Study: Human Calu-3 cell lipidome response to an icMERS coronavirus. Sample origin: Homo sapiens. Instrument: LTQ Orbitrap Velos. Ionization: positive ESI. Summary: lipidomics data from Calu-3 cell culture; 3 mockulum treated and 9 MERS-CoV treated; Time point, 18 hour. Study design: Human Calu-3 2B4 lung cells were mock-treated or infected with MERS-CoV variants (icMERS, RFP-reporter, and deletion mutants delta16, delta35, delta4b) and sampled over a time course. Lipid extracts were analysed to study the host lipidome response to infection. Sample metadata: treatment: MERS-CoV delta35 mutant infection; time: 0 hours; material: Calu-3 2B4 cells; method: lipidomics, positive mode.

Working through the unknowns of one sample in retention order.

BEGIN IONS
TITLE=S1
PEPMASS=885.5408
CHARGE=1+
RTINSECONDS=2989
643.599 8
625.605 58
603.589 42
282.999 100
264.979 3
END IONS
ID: Likely formula C45H83O13P ([M+Na]+, ion C45H83NaO13P+). Class: Glycerophospholipids. A better scan would help confirm this.

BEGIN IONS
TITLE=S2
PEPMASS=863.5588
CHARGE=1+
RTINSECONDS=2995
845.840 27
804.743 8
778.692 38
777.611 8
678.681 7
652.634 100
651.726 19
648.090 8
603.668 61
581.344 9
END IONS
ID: The ion is C45H84O13P+. Another ion of the same compound would help confirm this.

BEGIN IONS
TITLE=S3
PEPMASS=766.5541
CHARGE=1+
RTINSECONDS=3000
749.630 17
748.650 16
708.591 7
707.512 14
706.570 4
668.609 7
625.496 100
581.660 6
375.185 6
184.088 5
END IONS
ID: Ion formula probably C40H81NO10P+.
Peaks: m/z 625.496 C37H70O5P+

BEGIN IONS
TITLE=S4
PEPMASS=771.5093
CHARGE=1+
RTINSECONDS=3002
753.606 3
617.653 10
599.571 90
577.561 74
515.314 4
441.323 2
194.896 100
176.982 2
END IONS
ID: Ion formula probably C40H77NaO10P+. Another ion of the same compound would help confirm this. Some main peaks are unassigned, so the spectrum may be mixed.

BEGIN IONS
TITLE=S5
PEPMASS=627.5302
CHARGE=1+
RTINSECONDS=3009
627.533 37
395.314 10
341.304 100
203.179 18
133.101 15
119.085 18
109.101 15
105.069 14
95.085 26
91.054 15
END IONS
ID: Ion formula probably C41H71O4+.
Peaks: m/z 627.533 C41H71O4+ precursor | m/z 395.314 C24H43O4+ | m/z 341.304 C21H41O3+ | m/z 203.179 C15H23+ | m/z 133.101 C10H13+ | m/z 119.085 C9H11+ | m/z 109.101 C8H13+ | m/z 105.069 C8H9+ | m/z 95.085 C7H11+ | m/z 91.054 C7H7+

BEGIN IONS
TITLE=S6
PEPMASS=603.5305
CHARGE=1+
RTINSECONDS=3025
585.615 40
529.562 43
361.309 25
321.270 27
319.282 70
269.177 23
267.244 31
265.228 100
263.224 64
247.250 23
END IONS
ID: The ion is C39H71O4+. A better scan would help confirm this.

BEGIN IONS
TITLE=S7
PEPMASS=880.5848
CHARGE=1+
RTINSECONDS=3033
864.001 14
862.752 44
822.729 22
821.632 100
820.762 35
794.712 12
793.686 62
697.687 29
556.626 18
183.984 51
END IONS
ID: Ion formula probably C45H87NO13P+. Some main peaks are unassigned, so the spectrum may be mixed.

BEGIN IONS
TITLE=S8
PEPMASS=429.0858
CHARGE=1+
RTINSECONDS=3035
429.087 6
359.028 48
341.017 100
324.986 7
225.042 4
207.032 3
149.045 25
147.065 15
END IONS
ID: Reads as siloxane background ion.

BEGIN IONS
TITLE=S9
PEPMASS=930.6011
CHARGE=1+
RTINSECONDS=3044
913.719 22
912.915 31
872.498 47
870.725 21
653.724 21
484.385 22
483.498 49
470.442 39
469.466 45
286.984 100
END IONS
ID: Ion formula probably C49H89NO13P+. A better scan would help confirm this.

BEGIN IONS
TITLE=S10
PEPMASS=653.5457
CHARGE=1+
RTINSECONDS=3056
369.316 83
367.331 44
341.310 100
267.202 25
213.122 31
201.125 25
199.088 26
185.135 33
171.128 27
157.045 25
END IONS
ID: The ion is C43H73O4+. A better scan would help confirm this. Some main peaks are unassigned, so the spectrum may be mixed.

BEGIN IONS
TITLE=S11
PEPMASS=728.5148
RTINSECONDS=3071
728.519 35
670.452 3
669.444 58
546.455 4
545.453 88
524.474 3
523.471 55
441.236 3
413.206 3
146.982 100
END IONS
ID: Likely formula C38H76NO8P ([M+Na]+, ion C38H76NNaO8P+). Class: Glycerophospholipids.
Peaks: m/z 728.519 C38H76NNaO8P+ precursor | m/z 669.444 C35H67NaO8P+ | m/z 146.982 C2H5NaO4P+

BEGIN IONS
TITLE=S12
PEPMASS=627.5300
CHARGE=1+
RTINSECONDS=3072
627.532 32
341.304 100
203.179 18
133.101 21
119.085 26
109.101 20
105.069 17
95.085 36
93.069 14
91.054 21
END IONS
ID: Ion formula probably C41H71O4+.
Peaks: m/z 627.532 C41H71O4+ precursor | m/z 341.304 C21H41O3+ | m/z 203.179 C15H23+ | m/z 133.101 C10H13+ | m/z 119.085 C9H11+ | m/z 109.101 C8H13+ | m/z 105.069 C8H9+ | m/z 95.085 C7H11+ | m/z 93.069 C7H9+ | m/z 91.054 C7H7+

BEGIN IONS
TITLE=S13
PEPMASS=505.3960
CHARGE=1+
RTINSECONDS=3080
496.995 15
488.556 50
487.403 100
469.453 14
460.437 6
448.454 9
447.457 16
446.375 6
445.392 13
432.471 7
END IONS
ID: Ion formula probably C30H53N2O4+. A better scan would help confirm this. Some main peaks are unassigned, so the spectrum may be mixed.

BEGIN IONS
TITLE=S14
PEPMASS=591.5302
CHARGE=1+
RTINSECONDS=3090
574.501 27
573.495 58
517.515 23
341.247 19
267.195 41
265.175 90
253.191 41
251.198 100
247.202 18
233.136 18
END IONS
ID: The ion is C38H71O4+. A better scan would help confirm this.

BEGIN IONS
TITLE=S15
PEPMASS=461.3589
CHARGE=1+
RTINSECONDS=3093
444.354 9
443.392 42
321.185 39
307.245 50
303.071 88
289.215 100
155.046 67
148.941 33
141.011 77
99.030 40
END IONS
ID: The ion is C29H49O4+. A better scan would help confirm this. Some main peaks are unassigned, so the spectrum may be mixed.

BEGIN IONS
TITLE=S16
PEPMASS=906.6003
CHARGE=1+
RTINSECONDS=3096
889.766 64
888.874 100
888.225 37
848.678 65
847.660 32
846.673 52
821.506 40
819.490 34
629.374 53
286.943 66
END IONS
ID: Ion formula probably C47H89NO13P+.

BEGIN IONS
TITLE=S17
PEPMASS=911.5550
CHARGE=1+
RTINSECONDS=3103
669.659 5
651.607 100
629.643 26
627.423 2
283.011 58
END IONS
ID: Likely formula C47H85O13P ([M+Na]+, ion C47H85NaO13P+). A better scan would help confirm this.
Peaks: m/z 651.607 C45H79O2+

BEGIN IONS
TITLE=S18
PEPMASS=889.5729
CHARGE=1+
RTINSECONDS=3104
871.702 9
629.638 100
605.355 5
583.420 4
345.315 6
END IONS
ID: Ion formula probably C47H86O13P+. A better scan would help confirm this. Some main peaks are unassigned, so the spectrum may be mixed.

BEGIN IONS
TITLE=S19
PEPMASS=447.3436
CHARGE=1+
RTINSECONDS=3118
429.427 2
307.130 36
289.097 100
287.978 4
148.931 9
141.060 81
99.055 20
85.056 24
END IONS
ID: Ion formula probably C28H47O4+. A better scan would help confirm this. Some main peaks are unassigned, so the spectrum may be mixed.

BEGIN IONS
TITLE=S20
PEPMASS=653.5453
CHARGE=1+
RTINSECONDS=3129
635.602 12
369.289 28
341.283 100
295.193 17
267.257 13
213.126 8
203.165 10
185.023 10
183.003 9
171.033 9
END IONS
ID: The ion is C43H73O4+. Class: Glycerolipids. A better scan would help confirm this.
Peaks: m/z 341.283 C24H37O+ | m/z 213.126 C15H17O+

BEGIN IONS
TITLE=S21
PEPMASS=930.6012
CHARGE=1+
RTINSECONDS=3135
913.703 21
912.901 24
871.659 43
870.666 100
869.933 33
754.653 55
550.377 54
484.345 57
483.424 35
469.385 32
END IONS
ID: Ion formula probably C49H89NO13P+. A better scan would help confirm this.

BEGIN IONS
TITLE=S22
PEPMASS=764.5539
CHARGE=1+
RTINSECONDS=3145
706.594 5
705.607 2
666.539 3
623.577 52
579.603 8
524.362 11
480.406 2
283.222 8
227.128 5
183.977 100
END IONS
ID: Ion formula probably C44H79NO7P+. A better scan would help confirm this.

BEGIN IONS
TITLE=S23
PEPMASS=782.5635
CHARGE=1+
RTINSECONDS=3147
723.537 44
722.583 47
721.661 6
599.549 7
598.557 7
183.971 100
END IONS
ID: The ion is C44H81NO8P+. A better scan would help confirm this. Some main peaks are unassigned, so the spectrum may be mixed.

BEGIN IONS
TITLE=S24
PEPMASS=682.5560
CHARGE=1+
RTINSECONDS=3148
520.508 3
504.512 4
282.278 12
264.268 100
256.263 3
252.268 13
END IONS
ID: Probably HexCer 34:1;O2, C40H77NO8, as [M+H-H2O]+.
Peaks: m/z 504.512 C34H66NO+ | m/z 282.278 C18H36NO+ | m/z 264.268 C18H34N+ | m/z 252.268 C17H34N+

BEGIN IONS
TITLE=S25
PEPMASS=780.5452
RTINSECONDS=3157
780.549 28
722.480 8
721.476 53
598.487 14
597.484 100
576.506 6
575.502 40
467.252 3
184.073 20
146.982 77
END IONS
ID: Tentatively the lipid PC 34:2 (C42H80NO8P, [M+Na]+).
Peaks: m/z 780.549 C42H80NNaO8P+ precursor | m/z 721.476 C39H71NaO8P+ | m/z 575.502 C37H67O4+ | m/z 146.982 C2H5NaO4P+

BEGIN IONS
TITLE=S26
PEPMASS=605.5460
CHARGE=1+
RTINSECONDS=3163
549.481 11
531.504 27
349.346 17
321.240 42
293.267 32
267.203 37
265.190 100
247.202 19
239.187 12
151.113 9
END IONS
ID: The ion is C39H73O4+. A better scan would help confirm this.

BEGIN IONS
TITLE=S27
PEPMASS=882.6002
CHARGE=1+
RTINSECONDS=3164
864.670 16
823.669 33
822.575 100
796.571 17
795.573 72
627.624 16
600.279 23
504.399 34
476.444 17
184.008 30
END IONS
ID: Ion formula probably C45H89NO13P+. Another ion of the same compound would help confirm this.
Peaks: m/z 796.571 C41H83NO11P+ | m/z 795.573 C42H84O11P+ | m/z 627.624 C40H83O4+ | m/z 600.279 C25H47NO13P+ | m/z 476.444 C31H58NO2+ | m/z 184.008 C3H6NO8+

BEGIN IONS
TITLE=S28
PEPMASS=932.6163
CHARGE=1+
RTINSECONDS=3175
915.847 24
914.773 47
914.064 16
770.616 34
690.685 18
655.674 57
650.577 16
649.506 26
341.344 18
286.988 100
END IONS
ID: Ion formula probably C49H91NO13P+.

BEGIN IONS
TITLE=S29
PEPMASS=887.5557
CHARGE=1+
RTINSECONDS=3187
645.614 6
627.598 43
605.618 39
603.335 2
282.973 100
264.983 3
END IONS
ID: Ion formula probably C45H85NaO13P+. A better scan would help confirm this.

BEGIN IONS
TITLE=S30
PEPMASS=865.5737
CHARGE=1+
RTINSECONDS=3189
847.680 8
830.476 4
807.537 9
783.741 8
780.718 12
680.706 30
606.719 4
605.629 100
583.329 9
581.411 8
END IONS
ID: Ion formula probably C45H86O13P+. Another ion of the same compound would help confirm this.
